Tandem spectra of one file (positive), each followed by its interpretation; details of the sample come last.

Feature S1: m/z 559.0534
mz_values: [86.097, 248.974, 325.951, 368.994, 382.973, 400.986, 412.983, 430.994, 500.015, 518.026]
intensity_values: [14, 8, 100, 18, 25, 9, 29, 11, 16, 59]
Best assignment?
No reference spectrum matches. Formula candidates: C16H19N2O20+ (score 0.23, explains 100%). Low-mass fragments fit 86.097 C5H12N+. Retention time: 5.3 min.

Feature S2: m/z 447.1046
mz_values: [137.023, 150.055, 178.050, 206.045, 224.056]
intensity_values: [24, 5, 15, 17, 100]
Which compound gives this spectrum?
Best ion formula, uncertain: C20H19N2O10+. Confidence 0.88. Retention time: 6.1 min.
Annotated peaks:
- 137.023 C7H5O3+
- 150.055 C8H8NO2+
- 178.050 C9H8NO3+
- 206.045 C10H8NO4+
- 224.056 C10H10NO5+

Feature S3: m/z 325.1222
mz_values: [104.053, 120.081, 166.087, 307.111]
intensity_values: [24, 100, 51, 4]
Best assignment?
Likely N-formylmethionylphenylalanine, CSCCC(NC=O)C(=O)NC(Cc1ccccc1)C(=O)O or a close isomer (C15H20N2O4S, [M+H]+). Likely class: Carboxylic acids and derivatives. Confidence 0.75. Retention time: 5.6 min.
Annotated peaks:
- 104.053 C4H10NS+
- 120.081 C8H10N+
- 166.087 C9H12NO2+ (loss of C6H9NO2S)
- 307.111 C15H19N2O3S+ (loss of H2O)
Structure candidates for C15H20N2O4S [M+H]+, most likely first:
- N-formylmethionylphenylalanine, CSCCC(NC=O)C(=O)NC(Cc1ccccc1)C(=O)O 75%
- something else 25%

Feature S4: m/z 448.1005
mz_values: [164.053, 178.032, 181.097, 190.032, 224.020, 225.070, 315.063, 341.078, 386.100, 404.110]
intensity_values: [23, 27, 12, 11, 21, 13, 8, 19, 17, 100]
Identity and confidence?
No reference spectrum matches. Formula candidates: C20H22N3O5S2+ (score 0.73, explains 100%). If right, neutral C20H21N3O5S2, [M+H]+. Under C20H22N3O5S2+: fragment formulas: 404.110 C19H22N3O3S2+, 386.100 C19H20N3O2S2+, 341.078 C18H17N2OS2+, 315.063 C16H15N2OS2+, 224.020 C10H10NOS2+, 190.032 C10H8NOS+, 181.097 C9H13N2O2+, 178.032 C9H8NOS+, 164.053 C9H10NS+. Losses from the precursor: CO2 to 404.110. Retention time: 6.0 min.

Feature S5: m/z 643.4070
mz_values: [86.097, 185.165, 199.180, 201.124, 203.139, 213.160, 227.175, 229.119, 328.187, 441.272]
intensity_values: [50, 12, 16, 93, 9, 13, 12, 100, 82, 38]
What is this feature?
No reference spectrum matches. Formula candidates: C35H55N4O7+ (score 0.09, explains 97%). Low-mass fragments fit 86.097 C5H12N+. Retention time: 5.1 min.

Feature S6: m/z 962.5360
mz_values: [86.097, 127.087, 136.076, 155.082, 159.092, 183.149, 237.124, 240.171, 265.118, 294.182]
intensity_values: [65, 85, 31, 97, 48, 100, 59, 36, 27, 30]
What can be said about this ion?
Ion C49H72N9O11+, likely [M+H]+ of C49H71N9O11; structure open. Confidence 0.82. Retention time: 5.8 min.
Annotated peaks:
- 86.097 C5H12N+
- 127.087 C6H11N2O+
- 136.076 C8H10NO+
- 155.082 C7H11N2O2+
- 159.092 C10H11N2+
- 183.149 C10H19N2O+
- 237.124 C12H17N2O3+
- 240.171 C12H22N3O2+
- 265.118 C13H17N2O4+
- 294.182 C15H24N3O3+

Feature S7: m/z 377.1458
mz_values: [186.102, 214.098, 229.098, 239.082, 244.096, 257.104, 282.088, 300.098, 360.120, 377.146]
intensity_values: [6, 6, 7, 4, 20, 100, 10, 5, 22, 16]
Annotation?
Likely Riboflavin, Cc1cc2nc3c(=O)[nH]c(=O)nc-3n(CC(O)C(O)C(O)CO)c2cc1C (C17H20N4O6, [M+H]+). Likely class: Pteridines and derivatives. Confidence 0.81. Retention time: 5.2 min.
Annotated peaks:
- 186.102 C11H12N3+ (loss of C6H9NO6)
- 214.098 C12H12N3O+ (loss of C5H9NO5)
- 229.098 C13H13N2O2+ (loss of C4H8N2O4)
- 239.082 C14H11N2O2+ (loss of C3H10N2O4)
- 257.104 C13H13N4O2+ from *Cn1c2nc(=O)[nH]c(=O)c-2nc2cc(C)c(C)cc21
- 282.088 C15H12N3O3+ (loss of C2H9NO3)
- 300.098 C15H14N3O4+ (loss of C2H7NO2)
- 360.120 C17H18N3O6+ (loss of NH3)
- 377.146 C17H21N4O6+ precursor
Structure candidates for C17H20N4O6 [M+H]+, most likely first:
- Riboflavin, Cc1cc2nc3c(=O)[nH]c(=O)nc-3n(CC(O)C(O)C(O)CO)c2cc1C 81%
- something else 19%

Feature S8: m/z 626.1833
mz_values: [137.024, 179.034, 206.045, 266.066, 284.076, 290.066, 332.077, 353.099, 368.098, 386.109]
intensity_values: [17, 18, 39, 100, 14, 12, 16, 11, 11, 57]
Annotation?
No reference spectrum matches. Formula candidates: C26H32N3O15+ (score 0.65, explains 100%). If right, neutral C26H31N3O15, [M+H]+. Under C26H32N3O15+: fragments: 386.109 C16H20NO10+, 368.098 C16H18NO9+, 353.099 C15H17N2O8+, 332.077 C16H14NO7+, 290.066 C14H12NO6+, 284.076 C12H14NO7+, 266.066 C12H12NO6+, 206.045 C10H8NO4+, 179.034 C9H7O4+, 137.024 C7H5O3+. Retention time: 5.1 min.

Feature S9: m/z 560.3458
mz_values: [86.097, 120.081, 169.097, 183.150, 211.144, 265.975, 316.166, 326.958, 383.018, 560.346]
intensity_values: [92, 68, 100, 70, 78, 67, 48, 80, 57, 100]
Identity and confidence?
Ion C29H46N5O6+, likely [M+H]+ of C29H45N5O6; structure open. Likely class: Polypeptides. Confidence 0.78. Retention time: 5.2 min.
Annotated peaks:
- 86.097 C5H12N+
- 120.081 C8H10N+
- 169.097 C8H13N2O2+
- 183.150 C10H19N2O+
- 211.144 C11H19N2O2+
- 316.166 C17H22N3O3+
- 560.346 C29H46N5O6+ precursor

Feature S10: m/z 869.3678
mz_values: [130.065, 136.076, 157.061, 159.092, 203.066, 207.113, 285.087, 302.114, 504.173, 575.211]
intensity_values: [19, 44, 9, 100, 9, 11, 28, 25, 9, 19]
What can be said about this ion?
Ion C40H53N8O14+, likely [M+H]+ of C40H52N8O14; structure open. Likely class: Polypeptides. Confidence 0.82. Retention time: 5.2 min.
Annotated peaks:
- 130.065 C9H8N+
- 136.076 C8H10NO+
- 157.061 C6H9N2O3+
- 159.092 C10H11N2+
- 203.066 C7H11N2O5+
- 207.113 C11H15N2O2+
- 285.087 C15H13N2O4+

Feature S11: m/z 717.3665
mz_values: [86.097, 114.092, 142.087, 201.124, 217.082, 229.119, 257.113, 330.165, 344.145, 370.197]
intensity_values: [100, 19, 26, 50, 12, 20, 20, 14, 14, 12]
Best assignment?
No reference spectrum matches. Formula: undetermined. Low-mass fragments fit 142.087 C7H12NO2+, 114.092 C6H12NO+, 86.097 C5H12N+. Retention time: 5.7 min.

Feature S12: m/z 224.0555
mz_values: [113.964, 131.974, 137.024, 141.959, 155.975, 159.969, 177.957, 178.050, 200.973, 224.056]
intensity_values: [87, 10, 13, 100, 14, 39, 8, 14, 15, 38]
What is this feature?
Ion C10H10NO5+, likely [M+H]+ of C10H9NO5; structure open. Some main peaks are unassigned, so the spectrum may be mixed. Retention time: 5.2 min.

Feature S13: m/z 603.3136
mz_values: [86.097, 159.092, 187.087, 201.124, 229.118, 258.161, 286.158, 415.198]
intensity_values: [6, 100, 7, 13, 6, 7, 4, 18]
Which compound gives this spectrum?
Best ion formula, uncertain: C29H43N6O8+. Confidence 0.58. Retention time: 5.1 min.
Annotated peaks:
- 86.097 C5H12N+
- 159.092 C10H11N2+
- 187.087 C11H11N2O+
- 201.124 C9H17N2O3+
- 229.118 C10H17N2O4+
- 258.161 C15H20N3O+
- 415.198 C21H27N4O5+ (loss of C8H16N2O3)

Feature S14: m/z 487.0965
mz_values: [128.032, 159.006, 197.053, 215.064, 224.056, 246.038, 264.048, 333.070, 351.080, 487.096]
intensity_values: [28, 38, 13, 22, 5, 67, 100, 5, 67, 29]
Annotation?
Likely 2,3-dihydroxy-N-benzoylserine dimer, O=C(NC(COC(=O)C(CO)NC(=O)c1cccc(O)c1O)C(=O)O)c1cccc(O)c1O (C20H20N2O11, [M+Na]+). Likely class: Peptidomimetics. Confidence 0.74. Retention time: 5.2 min.
Annotated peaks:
- 128.032 C3H7NNaO3+
- 159.006 C7H4NaO3+
- 197.053 C6H10N2NaO4+
- 215.064 C6H12N2NaO5+
- 224.056 C10H10NO5+
- 246.038 C10H9NNaO5+
- 264.048 C10H11NNaO6+
- 333.070 C13H14N2NaO7+ (loss of C7H6O4)
- 351.080 C13H16N2NaO8+ (loss of C7H4O3)
- 487.096 C20H20N2NaO11+ precursor
Structure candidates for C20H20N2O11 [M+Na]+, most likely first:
- 2,3-dihydroxy-N-benzoylserine dimer, O=C(NC(COC(=O)C(CO)NC(=O)c1cccc(O)c1O)C(=O)O)c1cccc(O)c1O 74%
- something else 26%

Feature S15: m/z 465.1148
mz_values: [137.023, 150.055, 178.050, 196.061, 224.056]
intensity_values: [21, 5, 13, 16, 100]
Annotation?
[M+H]+ of C20H20N2O11; best candidate, uncertain: 2,3-dihydroxy-N-benzoylserine dimer, O=C(NC(COC(=O)C(CO)NC(=O)c1cccc(O)c1O)C(=O)O)c1cccc(O)c1O. Confidence 0.58. Retention time: 5.2 min.
Annotated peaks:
- 137.023 C7H5O3+
- 150.055 C8H8NO2+
- 178.050 C9H8NO3+
- 196.061 C9H10NO4+
- 224.056 C10H10NO5+
Structure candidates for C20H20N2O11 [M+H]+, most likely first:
- 2,3-dihydroxy-N-benzoylserine dimer, O=C(NC(COC(=O)C(CO)NC(=O)c1cccc(O)c1O)C(=O)O)c1cccc(O)c1O 58%
- something else 42%

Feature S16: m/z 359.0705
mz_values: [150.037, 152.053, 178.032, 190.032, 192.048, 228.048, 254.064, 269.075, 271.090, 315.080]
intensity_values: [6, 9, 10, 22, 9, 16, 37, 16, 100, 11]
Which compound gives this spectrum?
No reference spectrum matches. Formula candidates: C17H15N2O5S+ (score 0.81, explains 100%). If right, neutral C17H14N2O5S, [M+H]+. Under C17H15N2O5S+: assigned ions: 315.080 C16H15N2O3S+, 271.090 C15H15N2OS+, 269.075 C15H13N2OS+, 254.064 C15H12NOS+, 228.048 C13H10NOS+, 192.048 C10H10NOS+, 190.032 C10H8NOS+, 178.032 C9H8NOS+, 152.053 C8H10NS+, 150.037 C8H8NS+. Losses from the precursor: CO2 to 315.080. Retention time: 5.8 min.

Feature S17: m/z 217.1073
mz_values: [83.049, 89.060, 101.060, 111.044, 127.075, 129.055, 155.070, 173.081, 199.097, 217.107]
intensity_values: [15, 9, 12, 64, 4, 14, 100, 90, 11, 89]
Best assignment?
[M+H]+ of C10H16O5; best candidate, uncertain: Lactone G (AA-DEG), O=C1CCCCC(=O)OCCOCCO1. Confidence 0.62. Retention time: 5.1 min.
Annotated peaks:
- 83.049 C5H7O+ (loss of C5H10O4)
- 89.060 C4H9O2+ (loss of C6H8O3)
- 101.060 C5H9O2+ (loss of C5H8O3)
- 111.044 C6H7O2+ (loss of C4H10O3)
- 127.075 C7H11O2+ (loss of C3H6O3)
- 129.055 C6H9O3+ (loss of C4H8O2)
- 155.070 C8H11O3+ (loss of C2H6O2)
- 173.081 C8H13O4+ (loss of C2H4O)
- 199.097 C10H15O4+ (loss of H2O)
- 217.107 C10H17O5+ precursor
Structure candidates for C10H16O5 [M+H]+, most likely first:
- Lactone G (AA-DEG), O=C1CCCCC(=O)OCCOCCO1 62%
- something else 38%

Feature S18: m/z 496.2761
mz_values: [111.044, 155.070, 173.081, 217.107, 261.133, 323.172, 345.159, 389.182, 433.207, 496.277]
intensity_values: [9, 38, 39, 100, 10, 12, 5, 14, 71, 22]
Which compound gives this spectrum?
Ion C22H42NO11+, likely [M+NH4]+ of C22H38O11; structure open. Confidence 0.81. Retention time: 5.8 min.
Annotated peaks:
- 111.044 C6H7O2+
- 155.070 C8H11O3+
- 173.081 C8H13O4+
- 217.107 C10H17O5+
- 261.133 C12H21O6+
- 323.172 C14H27O8+ (loss of C8H15NO3)
- 433.207 C20H33O10+ (loss of C2H9NO)
- 496.277 C22H42NO11+ precursor

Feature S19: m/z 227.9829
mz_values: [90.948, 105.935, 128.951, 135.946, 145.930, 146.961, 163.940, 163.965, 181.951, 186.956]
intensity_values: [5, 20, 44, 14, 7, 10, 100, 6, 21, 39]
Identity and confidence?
Likely inorganic or metal-containing ion. Confidence 0.80. Retention time: 6.3 min.

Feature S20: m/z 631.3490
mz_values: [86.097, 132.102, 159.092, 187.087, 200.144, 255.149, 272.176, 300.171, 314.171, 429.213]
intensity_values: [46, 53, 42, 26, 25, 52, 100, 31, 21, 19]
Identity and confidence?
Ion C31H47N6O8+, likely [M+H]+ of C31H46N6O8; structure open. Likely class: Polypeptides. Confidence 0.87. Retention time: 5.1 min.
Annotated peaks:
- 86.097 C5H12N+
- 132.102 C6H14NO2+
- 159.092 C10H11N2+
- 187.087 C11H11N2O+
- 200.144 C14H18N+
- 255.149 C16H19N2O+
- 272.176 C16H22N3O+
- 300.171 C17H22N3O2+
- 314.171 C14H24N3O5+
- 429.213 C22H29N4O5+

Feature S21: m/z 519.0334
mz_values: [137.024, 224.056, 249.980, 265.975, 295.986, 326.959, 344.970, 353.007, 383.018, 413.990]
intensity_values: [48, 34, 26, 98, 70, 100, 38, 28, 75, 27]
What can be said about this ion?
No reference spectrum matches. Formula: undetermined. Retention time: 5.2 min.

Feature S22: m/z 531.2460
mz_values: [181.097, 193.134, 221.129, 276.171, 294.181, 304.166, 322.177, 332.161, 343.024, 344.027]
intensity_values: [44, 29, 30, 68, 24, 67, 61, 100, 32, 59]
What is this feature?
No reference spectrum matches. Formula candidates: C26H35N4O8+ (score 0.34, explains 92%). Retention time: 5.5 min.

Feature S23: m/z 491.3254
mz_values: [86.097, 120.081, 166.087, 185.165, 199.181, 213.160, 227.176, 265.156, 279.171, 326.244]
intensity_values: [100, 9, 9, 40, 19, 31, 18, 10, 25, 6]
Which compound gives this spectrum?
[M+H]+ of C26H42N4O5; a weak lead is CC(C)CC(N)C(=O)NC(CC(C)C)C(=O)NC(C(=O)NC(Cc1ccccc1)C(=O)O)C(C)C or something close to it. Likely class: Polypeptides. Confidence 0.52. Retention time: 5.2 min.
Annotated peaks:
- 86.097 C5H12N+
- 120.081 C8H10N+
- 166.087 C9H12NO2+
- 185.165 C10H21N2O+
- 199.181 C11H23N2O+
- 213.160 C11H21N2O2+
- 227.176 C12H23N2O2+
- 265.156 C14H21N2O3+
- 279.171 C15H23N2O3+
- 326.244 C17H32N3O3+ (loss of C9H11NO2)
Structure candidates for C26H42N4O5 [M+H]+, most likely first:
- CC(C)CC(N)C(=O)NC(C(=O)NC(CC(C)C)C(=O)NC(Cc1ccccc1)C(=O)O)C(C)C (in silico) 6%
- CC(C)CC(N)C(=O)NC(CC(C)C)C(=O)NC(C(=O)NC(Cc1ccccc1)C(=O)O)C(C)C 5%
- something else 89%

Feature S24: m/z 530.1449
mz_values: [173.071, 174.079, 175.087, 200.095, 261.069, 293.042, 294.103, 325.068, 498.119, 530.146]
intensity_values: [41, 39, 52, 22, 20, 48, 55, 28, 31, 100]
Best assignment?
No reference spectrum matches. Formula candidates: C21H28N3O11S+ (score 0.60, explains 97%). If right, neutral C21H27N3O11S, [M+H]+. Under C21H28N3O11S+: main product ions: 498.119 C20H24N3O10S+, 325.068 C13H13N2O8+, 175.087 C10H11N2O+, 173.071 C10H9N2O+. Losses from the precursor: CH4O to 498.119. Retention time: 5.2 min.

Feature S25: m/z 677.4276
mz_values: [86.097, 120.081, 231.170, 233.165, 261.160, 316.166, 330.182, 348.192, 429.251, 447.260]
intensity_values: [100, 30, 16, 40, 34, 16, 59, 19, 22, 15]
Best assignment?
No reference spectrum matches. Formula: undetermined. Low-mass fragments fit 120.081 C8H10N+, 86.097 C5H12N+. Retention time: 5.4 min.

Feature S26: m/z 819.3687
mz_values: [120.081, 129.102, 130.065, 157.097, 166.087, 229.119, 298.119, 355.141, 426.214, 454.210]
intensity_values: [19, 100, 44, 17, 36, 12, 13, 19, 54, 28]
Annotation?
Ion C40H51N8O11+, likely [M+H]+ of C40H50N8O11; structure open. Confidence 0.82. Retention time: 6.0 min.
Annotated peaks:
- 120.081 C8H10N+
- 129.102 C6H13N2O+
- 130.065 C9H8N+
- 157.097 C7H13N2O2+
- 166.087 C9H12NO2+
- 298.119 C16H16N3O3+
- 454.210 C23H28N5O5+
Structure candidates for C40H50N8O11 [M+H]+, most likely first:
- CC(NC(=O)C(CCC(=O)O)NC(=O)C(NC(=O)CNC(=O)C(Cc1c[nH]c2ccccc12)NC(=O)C1CCC(=O)N1)C(C)C)C(=O)NC(Cc1ccccc1)C(=O)O (in silico) 13%
- something else 87%

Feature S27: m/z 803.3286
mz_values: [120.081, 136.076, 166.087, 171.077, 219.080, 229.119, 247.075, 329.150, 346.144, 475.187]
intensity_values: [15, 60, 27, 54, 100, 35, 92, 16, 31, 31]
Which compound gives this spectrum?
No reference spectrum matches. Formula: undetermined. Low-mass fragments fit 171.077 C7H11N2O3+, 136.076 C8H10NO+, 120.081 C8H10N+. Retention time: 5.2 min.

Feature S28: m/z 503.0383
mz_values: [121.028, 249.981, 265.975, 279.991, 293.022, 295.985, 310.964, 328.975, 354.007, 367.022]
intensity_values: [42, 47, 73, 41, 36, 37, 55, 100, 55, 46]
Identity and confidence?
Likely metal adduct ion. Confidence 0.63. Retention time: 5.8 min.

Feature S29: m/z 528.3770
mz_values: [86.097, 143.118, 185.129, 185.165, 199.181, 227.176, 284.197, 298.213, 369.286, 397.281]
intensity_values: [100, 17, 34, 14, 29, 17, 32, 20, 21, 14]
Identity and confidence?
[M+H]+ of C26H49N5O6; a weak lead is CC(C)CC(N)C(=O)NC(C(=O)NC(C)C(=O)NC(CC(C)C)C(=O)NC(CC(C)C)C(=O)O)C(C)C or something close to it. Confidence 0.51. Retention time: 5.2 min.
Annotated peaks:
- 86.097 C5H12N+
- 143.118 C7H15N2O+
- 185.129 C9H17N2O2+
- 185.165 C10H21N2O+
- 199.181 C11H23N2O+
- 227.176 C12H23N2O2+
- 284.197 C14H26N3O3+
- 298.213 C15H28N3O3+
- 369.286 C19H37N4O3+ (loss of C7H13NO3)
- 397.281 C20H37N4O4+ (loss of C6H13NO2)

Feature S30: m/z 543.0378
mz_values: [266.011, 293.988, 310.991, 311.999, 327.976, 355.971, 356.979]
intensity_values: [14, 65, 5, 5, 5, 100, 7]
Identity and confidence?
Likely inorganic or metal-containing ion. Confidence 0.80. Retention time: 5.5 min.

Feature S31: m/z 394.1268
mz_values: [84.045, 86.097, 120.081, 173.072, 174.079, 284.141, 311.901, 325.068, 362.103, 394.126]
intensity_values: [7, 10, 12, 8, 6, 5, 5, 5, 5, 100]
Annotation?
Best ion formula, uncertain: C18H24N3O3S2+. Confidence 0.51. Retention time: 5.1 min.
Annotated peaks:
- 84.045 C4H6NO+
- 86.097 C5H12N+
- 120.081 C8H10N+
- 173.072 C10H9N2O+
- 174.079 C10H10N2O+•
- 325.068 C14H17N2O3S2+ (loss of C4H7N)
- 394.126 C18H24N3O3S2+ precursor

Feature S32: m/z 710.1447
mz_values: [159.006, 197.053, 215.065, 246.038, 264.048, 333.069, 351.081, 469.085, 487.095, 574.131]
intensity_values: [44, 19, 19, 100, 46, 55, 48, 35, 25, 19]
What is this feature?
Likely apo-Enterobactin, O=C(NC(COC(=O)C(COC(=O)C(CO)NC(=O)c1cccc(O)c1O)NC(=O)c1cccc(O)c1O)C(=O)O)c1cccc(O)c1O (C30H29N3O16, [M+Na]+). Likely class: Peptidomimetics. Confidence 0.74. Retention time: 5.9 min.
Annotated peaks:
- 159.006 C7H4NaO3+
- 197.053 C6H10N2NaO4+
- 215.065 C6H12N2NaO5+
- 246.038 C10H9NNaO5+
- 264.048 C10H11NNaO6+
Structure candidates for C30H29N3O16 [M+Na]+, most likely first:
- apo-Enterobactin, O=C(NC(COC(=O)C(COC(=O)C(CO)NC(=O)c1cccc(O)c1O)NC(=O)c1cccc(O)c1O)C(=O)O)c1cccc(O)c1O 74%
- O=C(NC(CO)C(=O)OCC(NC(=O)c1cccc(O)c1O)C(=O)OC(=O)C(CO)NC(=O)c1cccc(O)c1O)c1cccc(O)c1O 6%
- O=C(NC(CO)C(=O)N(C(=O)c1cccc(O)c1O)C(CO)C(=O)N(C(=O)c1cccc(O)c1O)C(CO)C(=O)O)c1cccc(O)c1O 3%
- something else 17%

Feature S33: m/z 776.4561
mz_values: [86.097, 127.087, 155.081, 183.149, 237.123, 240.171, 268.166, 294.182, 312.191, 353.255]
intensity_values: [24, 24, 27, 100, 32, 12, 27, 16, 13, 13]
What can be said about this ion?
Ion C38H62N7O10+, likely [M+H]+ of C38H61N7O10; structure open. Likely class: Polypeptides. Confidence 0.85. Retention time: 5.2 min.
Annotated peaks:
- 86.097 C5H12N+
- 127.087 C6H11N2O+
- 155.081 C7H11N2O2+
- 183.149 C10H19N2O+
- 237.123 C12H17N2O3+
- 240.171 C12H22N3O2+
- 268.166 C13H22N3O3+
- 294.182 C15H24N3O3+
- 312.191 C15H26N3O4+

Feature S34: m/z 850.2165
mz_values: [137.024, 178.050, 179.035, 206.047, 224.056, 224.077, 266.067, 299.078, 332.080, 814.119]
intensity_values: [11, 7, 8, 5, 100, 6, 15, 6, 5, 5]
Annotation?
[M+H]+ of C36H39N3O21; a weak lead is O=C(NC(COC(=O)C(COC(=O)C(CO)NC(=O)c1cccc(O)c1O)NC(=O)c1cccc(O)c1O)C(=O)O)c1cc(C2OC(CO)C(O)C(O)C2O)cc(O)c1O or something close to it. Likely class: Peptidomimetics. Confidence 0.52. Retention time: 5.1 min.
Annotated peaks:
- 137.024 C7H5O3+
- 178.050 C9H8NO3+
- 179.035 C9H7O4+
- 224.056 C10H10NO5+
- 224.077 C7H14NO7+
- 266.067 C12H12NO6+
Structure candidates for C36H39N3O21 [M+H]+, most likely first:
- O=C(NC(COC(=O)C(COC(=O)C(CO)NC(=O)c1cccc(O)c1O)NC(=O)c1cccc(O)c1O)C(=O)O)c1cc(C2OC(CO)C(O)C(O)C2O)cc(O)c1O 17%
- something else 83%

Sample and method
Source: Escherichia coli
Instrument: Q Exactive
Study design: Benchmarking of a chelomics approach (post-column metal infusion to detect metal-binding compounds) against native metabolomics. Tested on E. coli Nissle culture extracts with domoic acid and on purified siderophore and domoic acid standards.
Run details: material: culture extract; method: chelomics; strain: Nissle; treatment: domoic acid
Title: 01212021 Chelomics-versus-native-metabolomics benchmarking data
